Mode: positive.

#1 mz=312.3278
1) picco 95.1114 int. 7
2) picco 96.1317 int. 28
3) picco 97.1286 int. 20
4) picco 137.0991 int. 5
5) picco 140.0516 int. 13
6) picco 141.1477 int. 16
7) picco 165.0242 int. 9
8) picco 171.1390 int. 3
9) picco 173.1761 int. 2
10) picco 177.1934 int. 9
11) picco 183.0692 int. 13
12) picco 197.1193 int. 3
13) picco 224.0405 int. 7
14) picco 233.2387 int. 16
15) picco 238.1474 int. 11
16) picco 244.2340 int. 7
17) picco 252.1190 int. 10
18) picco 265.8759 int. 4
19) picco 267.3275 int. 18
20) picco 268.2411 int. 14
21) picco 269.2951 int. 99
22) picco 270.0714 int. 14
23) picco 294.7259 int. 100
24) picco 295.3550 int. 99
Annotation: Best ion formula, uncertain: C20H42NO+. A better scan would help confirm this. Some main peaks are unassigned, so the spectrum may be mixed. Elutes at 805 s.

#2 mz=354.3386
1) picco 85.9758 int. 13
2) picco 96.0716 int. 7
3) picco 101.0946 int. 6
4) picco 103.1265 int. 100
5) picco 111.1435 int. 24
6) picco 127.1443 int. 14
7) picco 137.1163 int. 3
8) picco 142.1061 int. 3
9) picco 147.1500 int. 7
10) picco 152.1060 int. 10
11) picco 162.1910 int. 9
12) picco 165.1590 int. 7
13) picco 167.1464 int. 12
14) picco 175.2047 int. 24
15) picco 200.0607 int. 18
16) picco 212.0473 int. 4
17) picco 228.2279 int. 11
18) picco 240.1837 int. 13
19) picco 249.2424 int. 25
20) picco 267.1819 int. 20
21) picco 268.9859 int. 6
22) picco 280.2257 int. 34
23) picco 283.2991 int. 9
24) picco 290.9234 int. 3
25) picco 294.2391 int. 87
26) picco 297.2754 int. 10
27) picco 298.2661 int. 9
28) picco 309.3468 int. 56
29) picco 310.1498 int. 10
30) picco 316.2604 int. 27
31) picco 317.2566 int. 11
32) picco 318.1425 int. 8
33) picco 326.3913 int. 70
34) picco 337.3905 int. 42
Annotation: Best ion formula, uncertain: C22H44NO2+. Some main peaks are unassigned, so the spectrum may be mixed. Elutes at 786 s.

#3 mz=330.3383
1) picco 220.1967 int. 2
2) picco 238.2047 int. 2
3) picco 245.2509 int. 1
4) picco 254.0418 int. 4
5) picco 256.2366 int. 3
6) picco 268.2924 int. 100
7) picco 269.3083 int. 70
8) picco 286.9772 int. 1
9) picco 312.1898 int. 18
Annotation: The ion is C20H44NO2+. Some main peaks are unassigned, so the spectrum may be mixed. Elutes at 788 s.

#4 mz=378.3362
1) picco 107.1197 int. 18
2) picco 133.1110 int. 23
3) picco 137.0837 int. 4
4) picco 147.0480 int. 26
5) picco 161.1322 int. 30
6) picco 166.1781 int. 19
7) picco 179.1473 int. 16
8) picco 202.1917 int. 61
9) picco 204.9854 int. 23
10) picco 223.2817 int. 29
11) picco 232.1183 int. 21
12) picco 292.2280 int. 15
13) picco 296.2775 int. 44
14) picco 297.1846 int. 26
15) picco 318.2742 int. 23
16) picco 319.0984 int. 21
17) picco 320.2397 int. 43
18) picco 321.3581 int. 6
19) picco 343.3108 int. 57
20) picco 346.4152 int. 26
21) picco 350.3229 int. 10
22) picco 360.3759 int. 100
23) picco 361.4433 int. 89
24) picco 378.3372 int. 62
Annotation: The ion is C22H45NNaO2+. This ion alone may not settle the call. Some main peaks are unassigned, so the spectrum may be mixed. Elutes at 793 s.

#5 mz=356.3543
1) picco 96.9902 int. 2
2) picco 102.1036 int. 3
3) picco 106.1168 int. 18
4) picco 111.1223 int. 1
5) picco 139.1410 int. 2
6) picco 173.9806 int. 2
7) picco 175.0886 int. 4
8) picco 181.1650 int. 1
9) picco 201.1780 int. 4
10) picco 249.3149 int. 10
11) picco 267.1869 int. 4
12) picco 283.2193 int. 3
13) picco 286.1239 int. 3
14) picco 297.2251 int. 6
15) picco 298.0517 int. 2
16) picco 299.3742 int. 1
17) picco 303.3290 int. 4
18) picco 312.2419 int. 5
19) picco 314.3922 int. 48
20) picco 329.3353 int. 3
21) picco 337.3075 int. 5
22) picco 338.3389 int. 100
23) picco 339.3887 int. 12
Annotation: Best ion formula, uncertain: C22H46NO2+. Elutes at 790 s.

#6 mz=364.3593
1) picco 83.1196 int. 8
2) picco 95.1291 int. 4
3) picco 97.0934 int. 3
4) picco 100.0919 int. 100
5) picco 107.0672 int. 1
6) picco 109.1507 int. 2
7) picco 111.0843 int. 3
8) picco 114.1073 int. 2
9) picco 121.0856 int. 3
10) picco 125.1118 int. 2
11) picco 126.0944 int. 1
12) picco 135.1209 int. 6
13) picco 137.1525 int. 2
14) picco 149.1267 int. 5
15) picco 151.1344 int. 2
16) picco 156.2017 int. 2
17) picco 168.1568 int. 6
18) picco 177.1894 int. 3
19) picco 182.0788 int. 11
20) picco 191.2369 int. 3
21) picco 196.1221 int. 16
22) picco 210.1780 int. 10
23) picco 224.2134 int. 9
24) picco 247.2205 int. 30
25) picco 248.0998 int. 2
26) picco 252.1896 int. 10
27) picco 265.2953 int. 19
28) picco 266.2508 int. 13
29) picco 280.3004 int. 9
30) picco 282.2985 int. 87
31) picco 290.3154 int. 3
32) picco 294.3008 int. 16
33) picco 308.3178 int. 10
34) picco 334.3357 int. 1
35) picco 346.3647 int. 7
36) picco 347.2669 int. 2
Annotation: Best ion formula, uncertain: C24H46NO+. A better scan would help confirm this. Some main peaks are unassigned, so the spectrum may be mixed. Elutes at 806 s.

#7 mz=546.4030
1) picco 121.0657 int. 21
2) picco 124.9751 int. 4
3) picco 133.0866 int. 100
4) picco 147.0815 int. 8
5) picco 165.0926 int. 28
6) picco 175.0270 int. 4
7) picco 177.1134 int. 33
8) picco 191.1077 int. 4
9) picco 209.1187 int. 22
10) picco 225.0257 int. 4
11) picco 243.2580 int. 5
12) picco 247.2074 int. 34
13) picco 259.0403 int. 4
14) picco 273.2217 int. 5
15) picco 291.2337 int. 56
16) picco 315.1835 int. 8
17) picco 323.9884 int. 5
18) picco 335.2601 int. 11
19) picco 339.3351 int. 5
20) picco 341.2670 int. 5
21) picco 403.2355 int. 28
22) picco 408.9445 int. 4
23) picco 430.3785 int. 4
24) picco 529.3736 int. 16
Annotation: Tentatively CCCCCCCCCc1ccc(OCCOCCOCCOCCOCCOCCOCCO)cc1 or a related isomer (C29H52O8, [M+NH4]+). (p = 0.51). Elutes at 794 s.
Possible structures for C29H52O8 [M+NH4]+ (probability): 0.21 CCCCCCCCCc1ccc(OCCOCCOCCOCCOCCOCCOCCO)cc1 | 0.17 CCCCCCC(C)(C)c1ccc(OCCOCCOCCOCCOCCOCCOCCO)cc1 | 0.62 something else
Peaks: 403.2355: C20H35O8+ (C9H21N lost) | 291.2337: C19H31O2+ | 247.2074: C17H27O+ | 209.1187: C12H17O3+ | 191.1077: C12H15O2+ | 165.0926: C10H13O2+ | 147.0815: C10H11O+ | 121.0657: C8H9O+

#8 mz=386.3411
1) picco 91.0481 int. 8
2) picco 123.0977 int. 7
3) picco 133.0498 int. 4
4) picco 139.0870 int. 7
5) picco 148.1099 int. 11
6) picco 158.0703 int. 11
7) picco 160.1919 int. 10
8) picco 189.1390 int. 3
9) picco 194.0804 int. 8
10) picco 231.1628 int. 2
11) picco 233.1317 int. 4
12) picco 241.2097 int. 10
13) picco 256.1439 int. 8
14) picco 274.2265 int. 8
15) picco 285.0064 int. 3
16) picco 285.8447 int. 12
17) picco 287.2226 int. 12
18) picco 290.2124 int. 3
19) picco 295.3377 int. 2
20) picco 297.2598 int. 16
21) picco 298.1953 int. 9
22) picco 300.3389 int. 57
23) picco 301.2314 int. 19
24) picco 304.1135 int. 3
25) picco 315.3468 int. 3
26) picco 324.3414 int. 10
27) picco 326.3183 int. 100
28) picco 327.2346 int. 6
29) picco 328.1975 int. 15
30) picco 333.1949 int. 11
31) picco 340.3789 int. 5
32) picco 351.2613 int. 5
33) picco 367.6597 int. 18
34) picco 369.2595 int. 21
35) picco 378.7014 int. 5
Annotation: Best ion formula, uncertain: C24H45NNaO+. This ion alone may not settle the call. Some main peaks are unassigned, so the spectrum may be mixed. Elutes at 783 s.

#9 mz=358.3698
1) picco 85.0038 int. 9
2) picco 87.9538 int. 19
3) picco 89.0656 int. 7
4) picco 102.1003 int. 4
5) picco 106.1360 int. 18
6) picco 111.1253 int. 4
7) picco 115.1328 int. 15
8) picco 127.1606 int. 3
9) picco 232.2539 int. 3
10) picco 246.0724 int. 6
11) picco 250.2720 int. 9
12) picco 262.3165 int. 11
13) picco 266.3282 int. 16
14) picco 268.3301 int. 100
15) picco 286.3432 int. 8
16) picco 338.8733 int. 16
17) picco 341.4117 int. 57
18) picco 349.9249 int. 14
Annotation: Best ion formula, uncertain: C22H48NO2+. Elutes at 801 s.

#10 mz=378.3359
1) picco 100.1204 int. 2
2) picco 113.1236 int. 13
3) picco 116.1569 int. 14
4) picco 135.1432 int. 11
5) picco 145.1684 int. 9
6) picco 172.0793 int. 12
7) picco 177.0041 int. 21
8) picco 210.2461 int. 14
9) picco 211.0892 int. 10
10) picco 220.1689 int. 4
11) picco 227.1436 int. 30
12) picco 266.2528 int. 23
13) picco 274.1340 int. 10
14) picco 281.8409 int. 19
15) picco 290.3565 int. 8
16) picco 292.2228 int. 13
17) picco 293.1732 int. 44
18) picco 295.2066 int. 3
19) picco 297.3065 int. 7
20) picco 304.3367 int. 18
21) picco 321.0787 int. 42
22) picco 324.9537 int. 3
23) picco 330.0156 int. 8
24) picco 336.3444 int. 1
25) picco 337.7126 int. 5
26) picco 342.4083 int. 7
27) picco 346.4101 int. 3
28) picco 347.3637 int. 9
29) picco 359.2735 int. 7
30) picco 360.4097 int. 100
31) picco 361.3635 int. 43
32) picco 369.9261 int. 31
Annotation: The ion is C22H45NNaO2+. This ion alone may not settle the call. Some main peaks are unassigned, so the spectrum may be mixed. Elutes at 784 s.

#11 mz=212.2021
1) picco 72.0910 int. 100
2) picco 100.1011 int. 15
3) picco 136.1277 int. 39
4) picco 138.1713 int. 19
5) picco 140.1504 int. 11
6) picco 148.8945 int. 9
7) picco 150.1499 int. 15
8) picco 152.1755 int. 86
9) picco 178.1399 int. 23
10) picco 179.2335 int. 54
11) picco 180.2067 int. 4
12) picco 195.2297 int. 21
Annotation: The ion is C13H26NO+. A better scan would help confirm this. Some main peaks are unassigned, so the spectrum may be mixed. Elutes at 807 s.

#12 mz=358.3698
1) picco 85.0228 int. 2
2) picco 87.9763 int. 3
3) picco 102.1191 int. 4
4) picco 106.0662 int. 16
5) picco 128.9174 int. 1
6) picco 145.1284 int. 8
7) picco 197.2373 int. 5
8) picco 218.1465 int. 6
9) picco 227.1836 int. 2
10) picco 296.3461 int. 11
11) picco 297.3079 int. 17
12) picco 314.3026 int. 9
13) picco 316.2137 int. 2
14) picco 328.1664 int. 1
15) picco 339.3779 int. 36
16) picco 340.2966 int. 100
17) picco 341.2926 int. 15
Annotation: The ion is C22H48NO2+. Some main peaks are unassigned, so the spectrum may be mixed. Elutes at 781 s.

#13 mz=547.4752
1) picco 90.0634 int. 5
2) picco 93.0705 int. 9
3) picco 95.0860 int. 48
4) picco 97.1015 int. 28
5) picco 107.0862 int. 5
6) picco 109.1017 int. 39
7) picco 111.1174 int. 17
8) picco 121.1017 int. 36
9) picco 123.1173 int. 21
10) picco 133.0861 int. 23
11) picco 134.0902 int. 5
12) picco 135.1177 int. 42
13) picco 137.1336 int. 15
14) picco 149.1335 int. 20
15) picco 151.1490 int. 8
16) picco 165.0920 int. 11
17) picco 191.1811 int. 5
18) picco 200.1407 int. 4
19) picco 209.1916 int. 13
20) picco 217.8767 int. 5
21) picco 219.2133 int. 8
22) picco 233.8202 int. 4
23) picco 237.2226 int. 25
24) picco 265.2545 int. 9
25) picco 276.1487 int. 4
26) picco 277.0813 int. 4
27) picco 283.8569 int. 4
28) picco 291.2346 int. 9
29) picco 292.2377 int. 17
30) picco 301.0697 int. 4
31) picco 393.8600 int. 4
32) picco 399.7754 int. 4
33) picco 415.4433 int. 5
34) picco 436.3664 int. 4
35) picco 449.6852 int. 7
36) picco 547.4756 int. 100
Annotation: Best ion formula, uncertain: C35H63O4+. Elutes at 786 s.
Peaks: 547.4756: C35H63O4+ (precursor) | 291.2346: C19H31O2+ | 265.2545: C18H33O+ | 237.2226: C16H29O+ | 209.1916: C14H25O+ | 191.1811: C14H23+ | 165.0920: C10H13O2+ | 151.1490: C11H19+ | 149.1335: C11H17+ | 137.1336: C10H17+ | 135.1177: C10H15+ | 123.1173: C9H15+ | 121.1017: C9H13+ | 111.1174: C8H15+ | 109.1017: C8H13+ | 107.0862: C8H11+ | 97.1015: C7H13+ | 95.0860: C7H11+ | 93.0705: C7H9+

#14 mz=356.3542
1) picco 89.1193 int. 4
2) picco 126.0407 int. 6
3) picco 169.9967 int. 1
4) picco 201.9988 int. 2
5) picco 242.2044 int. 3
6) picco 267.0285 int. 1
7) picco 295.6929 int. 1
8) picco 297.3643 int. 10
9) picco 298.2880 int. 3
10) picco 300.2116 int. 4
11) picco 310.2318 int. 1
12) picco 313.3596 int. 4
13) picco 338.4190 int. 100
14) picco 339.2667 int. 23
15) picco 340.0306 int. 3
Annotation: The ion is C22H46NO2+. A better scan would help confirm this. Some main peaks are unassigned, so the spectrum may be mixed. Elutes at 801 s.

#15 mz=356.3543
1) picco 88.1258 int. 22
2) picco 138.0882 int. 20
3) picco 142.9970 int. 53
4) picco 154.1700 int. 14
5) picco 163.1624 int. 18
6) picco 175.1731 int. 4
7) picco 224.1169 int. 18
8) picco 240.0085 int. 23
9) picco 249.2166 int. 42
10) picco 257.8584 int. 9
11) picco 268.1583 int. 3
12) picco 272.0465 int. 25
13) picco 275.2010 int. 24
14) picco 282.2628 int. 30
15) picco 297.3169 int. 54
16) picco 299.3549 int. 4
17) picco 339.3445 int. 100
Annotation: Best ion formula, uncertain: C22H46NO2+. Some main peaks are unassigned, so the spectrum may be mixed. Elutes at 780 s.

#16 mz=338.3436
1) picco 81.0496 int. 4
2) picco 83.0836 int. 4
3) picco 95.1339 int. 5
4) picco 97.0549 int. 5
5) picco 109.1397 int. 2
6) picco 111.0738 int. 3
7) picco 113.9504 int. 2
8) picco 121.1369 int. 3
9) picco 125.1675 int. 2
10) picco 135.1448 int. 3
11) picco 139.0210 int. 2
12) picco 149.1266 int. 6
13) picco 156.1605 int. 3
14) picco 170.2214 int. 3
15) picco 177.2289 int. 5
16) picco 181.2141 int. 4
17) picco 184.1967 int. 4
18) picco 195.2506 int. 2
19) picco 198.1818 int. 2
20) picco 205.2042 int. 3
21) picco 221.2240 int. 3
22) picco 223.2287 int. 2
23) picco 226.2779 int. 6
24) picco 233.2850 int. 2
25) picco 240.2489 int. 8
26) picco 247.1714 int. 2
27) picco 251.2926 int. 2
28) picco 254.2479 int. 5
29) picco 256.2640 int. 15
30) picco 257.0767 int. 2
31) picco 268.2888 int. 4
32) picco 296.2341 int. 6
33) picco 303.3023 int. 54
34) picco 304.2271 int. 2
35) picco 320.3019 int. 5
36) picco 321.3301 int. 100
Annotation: The ion is C22H44NO+. A better scan would help confirm this. Some main peaks are unassigned, so the spectrum may be mixed. Elutes at 799 s.

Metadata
Organism: Homo sapiens
MS platform: LTQ Orbitrap Velos
Material: cells
Strain: HEK293T
Treatment: viral protein S plasmid
Time: 48 h
Title: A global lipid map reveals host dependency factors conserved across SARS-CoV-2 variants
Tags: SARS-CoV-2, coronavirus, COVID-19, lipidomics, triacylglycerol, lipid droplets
